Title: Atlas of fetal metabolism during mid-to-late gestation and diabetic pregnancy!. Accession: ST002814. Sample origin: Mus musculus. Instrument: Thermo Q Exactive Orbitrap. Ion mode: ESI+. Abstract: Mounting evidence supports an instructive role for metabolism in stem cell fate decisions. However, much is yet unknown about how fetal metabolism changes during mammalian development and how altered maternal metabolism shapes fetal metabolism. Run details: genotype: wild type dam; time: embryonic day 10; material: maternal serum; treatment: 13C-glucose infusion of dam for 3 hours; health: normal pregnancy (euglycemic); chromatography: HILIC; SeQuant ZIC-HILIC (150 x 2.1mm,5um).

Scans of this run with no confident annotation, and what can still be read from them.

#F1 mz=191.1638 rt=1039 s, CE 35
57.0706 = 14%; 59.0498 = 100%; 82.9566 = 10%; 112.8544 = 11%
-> C10H23O3+; most likely C10H22O3 as [M+H]+. No structure assigned.
Peak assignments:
- 57.0706 C4H9+ (loss of C6H14O3)
- 59.0498 C3H7O+ (loss of C7H16O2)
Candidates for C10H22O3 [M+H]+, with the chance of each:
- 3-(3-butoxypropoxy)propan-1-ol, CCCCOCCCOCCCO (in silico), p=0.13
- 2-(3-butoxypropoxy)propan-2-ol, CCCCOCCCOC(C)(C)O, p=0.08
- 3-[3-(2-methylpropoxy)propoxy]propan-1-ol, CC(C)COCCCOCCCO, p=0.05
- none of these, p=0.74

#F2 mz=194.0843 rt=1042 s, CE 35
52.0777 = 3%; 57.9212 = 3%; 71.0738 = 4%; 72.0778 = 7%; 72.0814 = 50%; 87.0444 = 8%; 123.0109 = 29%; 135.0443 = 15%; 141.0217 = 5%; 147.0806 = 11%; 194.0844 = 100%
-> C7H16NO3S+; most likely C7H17NO4S as [M+H-H2O]+. No structure assigned. This scan alone may not settle the call.
Peak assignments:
- 72.0814 C4H10N+ (loss of C3H6O3S)
- 87.0444 C4H7O2+ (loss of C3H9NOS)
- 123.0109 C3H7O3S+ (loss of C4H9N)
- 194.0844 C7H16NO3S+ (precursor)
Candidates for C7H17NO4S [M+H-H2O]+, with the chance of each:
- 3-[2-hydroxypropyl(methyl)amino]propane-1-sulfonic acid, CC(O)CN(C)CCCS(=O)(=O)O, p=0.32
- none of these, p=0.68

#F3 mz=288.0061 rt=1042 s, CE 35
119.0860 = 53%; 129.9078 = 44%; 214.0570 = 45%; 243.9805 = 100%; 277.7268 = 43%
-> Likely inorganic or metal-containing ion.

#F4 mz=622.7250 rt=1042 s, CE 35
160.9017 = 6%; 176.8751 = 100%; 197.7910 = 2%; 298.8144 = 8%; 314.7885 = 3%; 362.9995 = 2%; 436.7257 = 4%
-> Likely inorganic or metal-containing ion.

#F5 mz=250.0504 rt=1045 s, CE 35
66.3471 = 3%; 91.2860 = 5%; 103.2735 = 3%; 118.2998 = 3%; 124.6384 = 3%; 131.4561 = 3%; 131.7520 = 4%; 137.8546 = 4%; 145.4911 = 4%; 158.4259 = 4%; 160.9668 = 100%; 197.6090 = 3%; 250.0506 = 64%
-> The ion is C7H17KNO4S+. Another ion of the same compound would help confirm this.
Peak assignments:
- 160.9668 C3H6KO3S+ (loss of C4H11NO)
- 250.0506 C7H17KNO4S+ (precursor)

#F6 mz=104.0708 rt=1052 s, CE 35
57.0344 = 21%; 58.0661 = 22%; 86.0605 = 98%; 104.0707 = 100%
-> [M+H]+ of C4H9NO2; best candidate, uncertain: 3-aminoisobutanoic acid, CC(CN)C(=O)O.
Peak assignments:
- 57.0344 C3H5O+ (loss of CH5NO)
- 58.0661 C3H8N+ (loss of CH2O2)
- 86.0605 C4H8NO+ (loss of H2O)
- 104.0707 C4H10NO2+ (precursor)
Candidates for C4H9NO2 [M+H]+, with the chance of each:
- 3-aminoisobutanoic acid, CC(CN)C(=O)O, p=0.62
- none of these, p=0.38

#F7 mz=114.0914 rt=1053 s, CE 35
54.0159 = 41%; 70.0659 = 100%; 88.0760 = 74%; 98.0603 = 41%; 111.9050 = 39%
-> C6H12NO+; most likely C6H11NO as [M+H]+. No structure assigned.
Peak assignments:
- 70.0659 C4H8N+ (loss of C2H4O)
- 88.0760 C4H10NO+ (loss of C2H2)
- 98.0603 C5H8NO+ (loss of CH4)
Candidates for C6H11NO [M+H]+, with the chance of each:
- 2,4,5-trimethyl-2,5-dihydro-1,3-oxazole, CC1=NC(C)OC1C, p=0.26
- none of these, p=0.74

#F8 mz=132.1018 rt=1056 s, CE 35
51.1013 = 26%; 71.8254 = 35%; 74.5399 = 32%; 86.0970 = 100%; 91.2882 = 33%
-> The ion is C6H14NO2+. This scan alone may not settle the call. Much of the strong signal is not assigned to this ion.

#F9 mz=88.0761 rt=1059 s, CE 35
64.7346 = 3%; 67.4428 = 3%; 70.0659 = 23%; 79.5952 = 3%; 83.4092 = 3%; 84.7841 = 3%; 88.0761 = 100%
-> The ion is C4H10NO+. This scan alone may not settle the call.
Peak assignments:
- 70.0659 C4H8N+ (loss of H2O)
- 88.0761 C4H10NO+ (precursor)

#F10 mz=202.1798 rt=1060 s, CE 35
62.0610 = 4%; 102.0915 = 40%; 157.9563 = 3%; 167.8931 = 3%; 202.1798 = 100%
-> Likely 4-Hydroxy-1-(2-hydroxyethyl)-2,2,6,6-tetramethylpiperidine, CC1(C)CC(O)CC(C)(C)N1CCO (C11H23NO2, [M+H]+).
Peak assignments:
- 62.0610 C2H8NO+ (loss of C9H16O)
- 102.0915 C5H12NO+ (loss of C6H12O)
- 202.1798 C11H24NO2+ (precursor)
Candidates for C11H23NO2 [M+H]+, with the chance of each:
- 4-Hydroxy-1-(2-hydroxyethyl)-2,2,6,6-tetramethylpiperidine, CC1(C)CC(O)CC(C)(C)N1CCO, p=0.77
- none of these, p=0.23

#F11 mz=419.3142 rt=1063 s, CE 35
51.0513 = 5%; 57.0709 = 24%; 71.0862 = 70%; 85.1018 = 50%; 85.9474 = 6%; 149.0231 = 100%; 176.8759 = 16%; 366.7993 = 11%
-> C26H43O4+; most likely C26H42O4 as [M+H]+. No structure assigned. Likely class: Benzene and substituted derivatives.
Peak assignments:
- 57.0709 C4H9+
- 71.0862 C5H11+
- 85.1018 C6H13+
- 149.0231 C8H5O3+
Candidates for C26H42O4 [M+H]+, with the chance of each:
- Diisononyl phthalate, CC(C)CCCCCCOC(=O)c1ccccc1C(=O)OCCCCCCC(C)C, p=0.30
- Bis(3,5,5-trimethylhexyl) phthalate, CC(CCOC(=O)c1ccccc1C(=O)OCCC(C)CC(C)(C)C)CC(C)(C)C, p=0.05
- bis(2,4-dimethylheptyl) benzene-1,2-dicarboxylate, CCCC(C)CC(C)COC(=O)c1ccccc1C(=O)OCC(C)CC(C)CCC, p=0.03
- none of these, p=0.62

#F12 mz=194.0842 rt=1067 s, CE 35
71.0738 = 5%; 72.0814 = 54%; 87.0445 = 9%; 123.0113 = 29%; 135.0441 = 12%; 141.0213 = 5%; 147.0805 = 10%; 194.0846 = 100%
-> Ion formula probably C7H16NO3S+.
Peak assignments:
- 72.0814 C4H10N+ (loss of C3H6O3S)
- 87.0445 C4H7O2+ (loss of C3H9NOS)
- 123.0113 C3H7O3S+ (loss of C4H9N)
- 194.0846 C7H16NO3S+ (precursor)

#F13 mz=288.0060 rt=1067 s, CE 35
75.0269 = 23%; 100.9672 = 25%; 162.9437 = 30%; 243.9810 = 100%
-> Likely inorganic or metal-containing ion.

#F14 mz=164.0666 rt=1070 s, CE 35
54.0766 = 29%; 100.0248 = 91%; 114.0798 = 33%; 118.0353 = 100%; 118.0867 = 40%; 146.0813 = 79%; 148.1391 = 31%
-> Reads as magnesium adduct ion (MgC6H10N3O+).

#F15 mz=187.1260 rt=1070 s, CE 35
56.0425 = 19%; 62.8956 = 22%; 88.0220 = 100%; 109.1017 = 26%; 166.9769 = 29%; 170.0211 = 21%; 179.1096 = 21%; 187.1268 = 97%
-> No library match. Formula: undetermined. Small ions: 109.1017 C8H13+.

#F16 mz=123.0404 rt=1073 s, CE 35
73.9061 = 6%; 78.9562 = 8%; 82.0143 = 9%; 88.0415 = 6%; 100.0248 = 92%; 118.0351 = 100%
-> Reads as magnesium adduct ion (MgC4H7N2O+).

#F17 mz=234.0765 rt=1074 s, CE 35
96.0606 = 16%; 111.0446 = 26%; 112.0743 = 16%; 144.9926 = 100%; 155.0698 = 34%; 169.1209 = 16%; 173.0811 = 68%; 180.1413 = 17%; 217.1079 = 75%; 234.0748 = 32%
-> The ion is C7H17NNaO4S+. This scan alone may not settle the call.

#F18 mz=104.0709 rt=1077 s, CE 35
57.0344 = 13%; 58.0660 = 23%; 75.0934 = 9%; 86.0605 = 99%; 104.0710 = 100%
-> [M+H]+ of C4H9NO2; best candidate, uncertain: 3-aminoisobutanoic acid, CC(CN)C(=O)O.
Peak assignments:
- 57.0344 C3H5O+ (loss of CH5NO)
- 58.0660 C3H8N+ (loss of CH2O2)
- 86.0605 C4H8NO+ (loss of H2O)
- 104.0710 C4H10NO2+ (precursor)
Candidates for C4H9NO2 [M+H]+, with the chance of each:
- 3-aminoisobutanoic acid, CC(CN)C(=O)O, p=0.62
- none of these, p=0.38

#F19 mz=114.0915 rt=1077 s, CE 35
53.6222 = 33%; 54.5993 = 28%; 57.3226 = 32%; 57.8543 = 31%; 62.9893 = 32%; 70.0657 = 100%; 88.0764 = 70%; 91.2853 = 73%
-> The ion is C6H12NO+. This scan alone may not settle the call. Much of the strong signal is not assigned to this ion.
